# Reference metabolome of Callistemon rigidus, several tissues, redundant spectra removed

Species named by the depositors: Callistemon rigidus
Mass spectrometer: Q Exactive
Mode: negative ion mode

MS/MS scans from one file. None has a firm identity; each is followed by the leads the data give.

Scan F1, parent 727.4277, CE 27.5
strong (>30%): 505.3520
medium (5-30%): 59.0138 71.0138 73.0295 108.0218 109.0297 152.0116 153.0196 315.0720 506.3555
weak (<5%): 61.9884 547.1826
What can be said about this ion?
Likely formula C36H60O11 ([M+CH3COO]-, ion C38H63O13-).

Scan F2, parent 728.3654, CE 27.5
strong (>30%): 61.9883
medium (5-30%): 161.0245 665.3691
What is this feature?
Formula candidates: C39H54NO12- (90% of fragment height). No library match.

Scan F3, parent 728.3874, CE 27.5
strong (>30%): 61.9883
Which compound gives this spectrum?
No confident formula. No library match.

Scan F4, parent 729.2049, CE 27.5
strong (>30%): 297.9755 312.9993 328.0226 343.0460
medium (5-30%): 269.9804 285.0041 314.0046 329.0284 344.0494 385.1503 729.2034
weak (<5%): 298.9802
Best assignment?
Ion formula probably C35H37O17-. Confidence 0.81.
Peak formulas, by exact mass: 343.0460 = C17H11O8-; 385.1503 = C18H25O9-; 729.2034 = C35H37O17- precursor

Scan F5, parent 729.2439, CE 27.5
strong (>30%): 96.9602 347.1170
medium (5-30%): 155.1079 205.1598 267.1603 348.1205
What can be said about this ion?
Formula candidates: C33H45O16S- (97% of fragment height). The first would be C33H46O16S as [M-H]-. Assuming C33H45O16S-: fragment formulas: 347.1170 C15H23O7S-, 267.1603 C15H23O4-, 205.1598 C14H21O-, 155.1079 C9H15O2-, 96.9602 HO4S-. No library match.

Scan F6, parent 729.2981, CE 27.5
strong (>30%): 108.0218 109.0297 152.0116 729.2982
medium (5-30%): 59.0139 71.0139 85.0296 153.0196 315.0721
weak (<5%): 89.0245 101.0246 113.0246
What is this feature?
Formula candidates: C34H49O17- (97% of fragment height). The first would be C34H50O17 as [M-H]-. Assuming C34H49O17-: fragments: 315.0721 C13H15O9-, 153.0196 C7H5O4-, 113.0246 C5H5O3-, 109.0297 C6H5O2-, 101.0246 C4H5O3-, 89.0245 C3H5O3-, 85.0296 C4H5O2-, 71.0139 C3H3O2-, 59.0139 C2H3O2-. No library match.

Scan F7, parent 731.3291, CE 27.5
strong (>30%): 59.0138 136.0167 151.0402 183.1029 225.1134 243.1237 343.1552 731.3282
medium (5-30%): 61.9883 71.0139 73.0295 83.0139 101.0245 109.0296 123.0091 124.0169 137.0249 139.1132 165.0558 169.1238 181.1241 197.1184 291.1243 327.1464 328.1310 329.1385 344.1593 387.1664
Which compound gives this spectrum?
Fragments with one fitting formula: 169.1238 C10H17O2-, 139.1132 C9H15O-, 109.0296 C6H5O2-, 101.0245 C4H5O3-, 83.0139 C4H3O2-, 73.0295 C3H5O2-, 71.0139 C3H3O2-, 59.0138 C2H3O2-. No confident formula. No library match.

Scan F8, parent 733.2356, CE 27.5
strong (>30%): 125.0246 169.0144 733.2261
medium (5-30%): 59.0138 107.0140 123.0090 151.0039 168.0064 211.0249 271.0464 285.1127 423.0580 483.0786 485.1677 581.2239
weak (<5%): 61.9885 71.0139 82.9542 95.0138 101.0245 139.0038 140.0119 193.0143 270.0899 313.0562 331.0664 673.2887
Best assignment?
Formula candidates: C35H41O17- (100% of fragment height). The first would be C35H42O17 as [M-H]-. Assuming C35H41O17-: fragment formulas: 581.2239 C28H37O13-, 485.1677 C22H29O12-, 483.0786 C20H19O14-, 423.0580 C18H15O12-, 331.0664 C13H15O10-, 313.0562 C13H13O9-, 285.1127 C17H17O4-, 271.0464 C11H11O8-, 211.0249 C9H7O6-, 193.0143 C9H5O5-, 169.0144 C7H5O5-, 125.0246 C6H5O3-, 101.0245 C4H5O3-, 95.0138 C5H3O2-, 71.0139 C3H3O2-, 59.0138 C2H3O2-. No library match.
